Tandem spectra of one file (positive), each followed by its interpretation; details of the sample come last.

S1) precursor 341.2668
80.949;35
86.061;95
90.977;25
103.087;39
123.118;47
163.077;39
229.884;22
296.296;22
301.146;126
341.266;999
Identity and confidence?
Ion formula C18H38NaO4+; adduct and structure open. This ion alone may not settle the call. Retention time: 6.7 min.

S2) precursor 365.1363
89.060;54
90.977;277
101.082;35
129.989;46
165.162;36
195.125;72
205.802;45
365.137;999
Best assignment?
Tentative composition C20H22NaO5+. A better scan would help confirm this. Retention time: 6.2 min.

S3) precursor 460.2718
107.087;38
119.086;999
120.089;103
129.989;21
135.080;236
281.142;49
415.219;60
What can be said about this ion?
Small ions: 119.086 C9H11+. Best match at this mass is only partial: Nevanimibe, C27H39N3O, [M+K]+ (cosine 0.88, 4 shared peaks). Retention time: 6.5 min.

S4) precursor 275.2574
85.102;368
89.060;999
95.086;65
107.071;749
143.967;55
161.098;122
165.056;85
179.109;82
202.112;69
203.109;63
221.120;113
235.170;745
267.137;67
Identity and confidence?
Tentative composition C16H35O3+. This ion alone may not settle the call. Retention time: 6.7 min.
Annotated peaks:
  107.071: C4H11O3+
  95.086: C7H11+
  85.102: C6H13+

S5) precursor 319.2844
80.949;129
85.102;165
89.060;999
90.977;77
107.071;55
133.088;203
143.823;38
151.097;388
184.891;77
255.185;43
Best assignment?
Likely Triethylene Glycol Monododecyl Ether, CCCCCCCCCCCCOCCOCCOCCO or a close isomer (C18H38O4, [M+H]+). Retention time: 6.7 min.
Annotated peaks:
  151.097: C6H15O4+
  107.071: C4H11O3+
  85.102: C6H13+
Candidates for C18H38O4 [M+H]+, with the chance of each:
  Triethylene Glycol Monododecyl Ether, CCCCCCCCCCCCOCCOCCOCCO, p=0.79
  not listed, p=0.21

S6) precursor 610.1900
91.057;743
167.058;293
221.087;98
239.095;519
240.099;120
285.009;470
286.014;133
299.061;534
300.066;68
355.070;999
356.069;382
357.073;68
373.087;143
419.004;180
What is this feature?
Reads as siloxane background ion. Retention time: 5.9 min.

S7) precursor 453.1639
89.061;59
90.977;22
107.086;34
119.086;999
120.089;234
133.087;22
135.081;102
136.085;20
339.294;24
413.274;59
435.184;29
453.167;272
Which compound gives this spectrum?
Small ions: 119.086 C9H11+, 89.061 C4H9O2+. Ranked ion formulas (unconfirmed): C24H25N2O7+, score 0.11. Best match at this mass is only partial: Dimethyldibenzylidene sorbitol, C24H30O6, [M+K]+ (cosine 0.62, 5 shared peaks). Retention time: 6.1 min.

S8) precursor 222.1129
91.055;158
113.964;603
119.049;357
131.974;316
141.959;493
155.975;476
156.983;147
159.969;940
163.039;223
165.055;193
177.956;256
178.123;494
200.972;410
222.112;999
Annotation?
Tentative composition C12H16NO3+. The call may need more than this one scan. Much of the strong signal is not assigned to this ion. Retention time: 6.2 min.

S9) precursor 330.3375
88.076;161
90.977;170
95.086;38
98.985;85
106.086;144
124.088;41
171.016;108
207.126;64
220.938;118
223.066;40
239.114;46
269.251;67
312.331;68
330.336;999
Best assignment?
Tentative composition C20H44NO2+. A better scan would help confirm this. Retention time: 6.1 min.

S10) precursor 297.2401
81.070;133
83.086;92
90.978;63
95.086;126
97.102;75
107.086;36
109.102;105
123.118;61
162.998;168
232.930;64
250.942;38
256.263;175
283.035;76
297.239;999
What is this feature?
Small ions: 97.102 C7H13+, 95.086 C7H11+, 83.086 C6H11+, 81.070 C6H9+. Retention time: 6.7 min.

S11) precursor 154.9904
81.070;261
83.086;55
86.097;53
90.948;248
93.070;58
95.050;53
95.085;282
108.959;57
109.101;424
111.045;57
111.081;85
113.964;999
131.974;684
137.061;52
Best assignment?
Probably not a sample metabolite as such: iron adduct ion, FeC4H7N2O+. Retention time: 6.6 min.

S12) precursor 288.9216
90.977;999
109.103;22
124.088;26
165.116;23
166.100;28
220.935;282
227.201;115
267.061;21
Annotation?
Reads as inorganic or metal-containing ion. Retention time: 6.4 min.

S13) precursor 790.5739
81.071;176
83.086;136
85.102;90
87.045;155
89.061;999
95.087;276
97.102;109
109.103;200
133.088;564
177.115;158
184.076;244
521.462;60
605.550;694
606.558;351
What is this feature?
Small ions: 97.102 C7H13+, 95.087 C7H11+, 89.061 C4H9O2+, 87.045 C4H7O2+, 85.102 C6H13+, 83.086 C6H11+, 81.071 C6H9+. Possible markers: 89.061 (polyethylene glycol unit). Retention time: 6.7 min.

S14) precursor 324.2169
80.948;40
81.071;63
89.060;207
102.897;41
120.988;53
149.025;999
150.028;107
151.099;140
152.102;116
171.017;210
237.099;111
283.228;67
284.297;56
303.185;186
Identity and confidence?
Tentative composition C18H30NO4+. Retention time: 6.3 min.

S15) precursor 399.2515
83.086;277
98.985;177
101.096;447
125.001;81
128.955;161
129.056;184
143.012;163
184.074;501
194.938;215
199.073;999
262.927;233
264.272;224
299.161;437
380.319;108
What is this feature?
Small ions: 83.086 C6H11+. Ranked ion formulas (unconfirmed): C18H40O7P+, score 0.30. Retention time: 6.2 min.

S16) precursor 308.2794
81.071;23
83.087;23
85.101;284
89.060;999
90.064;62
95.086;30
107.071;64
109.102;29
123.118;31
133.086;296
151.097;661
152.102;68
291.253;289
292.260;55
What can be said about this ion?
[M+NH4]+ of C16H34O4; a weak lead is 2-[2-(2-decoxyethoxy)ethoxy]ethanol, CCCCCCCCCCOCCOCCOCCO or something close to it. Retention time: 5.9 min.
Annotated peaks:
  291.253: C16H35O4+
  151.097: C6H15O4+
  107.071: C4H11O3+
  85.101: C6H13+
Candidates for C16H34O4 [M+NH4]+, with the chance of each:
  2-[2-(2-decoxyethoxy)ethoxy]ethanol, CCCCCCCCCCOCCOCCOCCO, p=0.56
  2-[2-[2-(8-methylnonoxy)ethoxy]ethoxy]ethanol, CC(C)CCCCCCCOCCOCCOCCO, p=0.11
  not listed, p=0.33

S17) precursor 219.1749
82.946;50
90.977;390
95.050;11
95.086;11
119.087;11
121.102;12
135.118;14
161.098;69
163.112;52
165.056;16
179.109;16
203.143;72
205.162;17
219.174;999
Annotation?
Tentative composition C15H23O+. Retention time: 6.2 min.

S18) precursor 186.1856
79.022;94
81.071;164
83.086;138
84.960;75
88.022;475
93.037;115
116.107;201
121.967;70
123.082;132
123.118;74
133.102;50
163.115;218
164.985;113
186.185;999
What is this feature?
C11H24NO+; most likely C11H23NO as [M+H]+. No structure assigned. Retention time: 6.1 min.

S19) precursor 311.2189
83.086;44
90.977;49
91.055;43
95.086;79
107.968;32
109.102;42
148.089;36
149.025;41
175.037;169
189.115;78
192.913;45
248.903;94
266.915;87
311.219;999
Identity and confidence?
Small ions: 109.102 C8H13+, 95.086 C7H11+, 91.055 C7H7+, 83.086 C6H11+. Possible markers: 91.055 (benzyl or tropylium). Retention time: 6.4 min.

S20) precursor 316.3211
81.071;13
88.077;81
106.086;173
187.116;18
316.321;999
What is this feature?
Ion formula C19H42NO2+; adduct and structure open. Retention time: 5.7 min.
Annotated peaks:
  316.321: C19H42NO2+ (precursor)
  106.086: C4H12NO2+
  88.077: C4H10NO+
  81.071: C6H9+
Candidates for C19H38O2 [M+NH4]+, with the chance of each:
  FA 19:0, CCCCCCCCCCCCCCCCCCC(=O)O, p=0.30
  Methyl stearate, CCCCCCCCCCCCCCCCCC(=O)OC, p=0.12
  not listed, p=0.58

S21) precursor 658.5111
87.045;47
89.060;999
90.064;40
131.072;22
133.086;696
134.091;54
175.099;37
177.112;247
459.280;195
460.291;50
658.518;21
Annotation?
C33H72NO11+; most likely C33H68O11 as [M+NH4]+. No structure assigned. Class: Organooxygen compounds. Retention time: 6.7 min.
Annotated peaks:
  658.518: C33H72NO11+ (precursor)
  459.280: C20H43O11+
  177.112: C8H17O4+
  133.086: C6H13O3+
  89.060: C4H9O2+
  87.045: C4H7O2+
Candidates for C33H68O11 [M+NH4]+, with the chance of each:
  C13-Alcohol-10-ethoxylate, CCCCCCCCCCCCCOCCOCCOCCOCCOCCOCCOCCOCCOCCOCCO, p=0.23
  CCCCCCCCCCCC(C)OCCOCCOCCOCCOCCOCCOCCOCCOCCOCCO, p=0.20
  CC(C)CCCCCCCCCCOCCOCCOCCOCCOCCOCCOCCOCCOCCOCCO, p=0.05
  not listed, p=0.52

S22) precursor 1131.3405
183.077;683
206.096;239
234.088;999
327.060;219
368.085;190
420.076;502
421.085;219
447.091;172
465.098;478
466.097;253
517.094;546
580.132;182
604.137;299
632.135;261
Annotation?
Tentative composition C51H51N14O15S+. This ion alone may not settle the call. Retention time: 5.7 min.

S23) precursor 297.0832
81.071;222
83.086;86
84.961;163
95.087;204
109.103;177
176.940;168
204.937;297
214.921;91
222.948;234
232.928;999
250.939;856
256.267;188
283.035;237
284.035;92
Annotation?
Small ions: 109.103 C8H13+, 95.087 C7H11+, 83.086 C6H11+, 81.071 C6H9+. Retention time: 5.7 min.

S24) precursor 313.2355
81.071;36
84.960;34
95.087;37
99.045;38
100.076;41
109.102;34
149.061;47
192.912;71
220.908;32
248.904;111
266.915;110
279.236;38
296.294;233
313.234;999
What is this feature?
Ion formula C16H34NaO4+; adduct and structure open. This ion alone may not settle the call. Retention time: 6.0 min.

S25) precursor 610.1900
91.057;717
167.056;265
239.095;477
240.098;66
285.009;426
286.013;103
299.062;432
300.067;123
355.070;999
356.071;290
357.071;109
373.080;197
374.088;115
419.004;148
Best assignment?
Reads as siloxane background ion. Retention time: 6.7 min.

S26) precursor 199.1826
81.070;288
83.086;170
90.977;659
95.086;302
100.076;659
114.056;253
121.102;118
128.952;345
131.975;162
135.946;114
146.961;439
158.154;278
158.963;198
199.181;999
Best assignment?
Small ions: 95.086 C7H11+, 83.086 C6H11+, 81.070 C6H9+. Retention time: 6.6 min.

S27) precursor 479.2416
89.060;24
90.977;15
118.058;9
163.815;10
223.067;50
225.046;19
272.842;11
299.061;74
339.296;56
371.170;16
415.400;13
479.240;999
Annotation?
Tentative composition C27H36NaO6+. This ion alone may not settle the call. Retention time: 5.9 min.

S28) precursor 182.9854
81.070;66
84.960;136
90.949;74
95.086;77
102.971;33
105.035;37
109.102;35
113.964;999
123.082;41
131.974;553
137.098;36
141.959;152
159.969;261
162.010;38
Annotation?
Reads as inorganic or metal-containing ion. Retention time: 6.1 min.

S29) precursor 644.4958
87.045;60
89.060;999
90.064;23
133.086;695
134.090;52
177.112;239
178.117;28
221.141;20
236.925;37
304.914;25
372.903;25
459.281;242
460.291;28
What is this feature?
C32H70NO11+; most likely C32H66O11 as [M+NH4]+. No structure assigned. Retention time: 6.4 min.
Annotated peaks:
  459.281: C20H43O11+
  177.112: C8H17O4+
  133.086: C6H13O3+
  89.060: C4H9O2+
  87.045: C4H7O2+
Candidates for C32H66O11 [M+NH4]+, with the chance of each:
  CCCCCCCCCCCCOCCOCCOCCOCCOCCOCCOCCOCCOCCOCCO, p=0.37
  CC(C)CC(C)CC(CC(C)C)OCCOCCOCCOCCOCCOCCOCCOCCOCCOCCO, p=0.06
  CCCCCCCCCCC(C)OCCOCCOCCOCCOCCOCCOCCOCCOCCOCCO (in silico), p=0.04
  not listed, p=0.53

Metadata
Instrument: Q Exactive
Preparation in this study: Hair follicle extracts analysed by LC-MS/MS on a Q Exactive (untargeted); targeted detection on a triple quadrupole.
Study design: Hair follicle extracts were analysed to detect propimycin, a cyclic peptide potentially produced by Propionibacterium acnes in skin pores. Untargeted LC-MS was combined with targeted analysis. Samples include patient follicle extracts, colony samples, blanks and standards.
Sample: run type: standard
Data set: hair follicles propimycin detection
Accession: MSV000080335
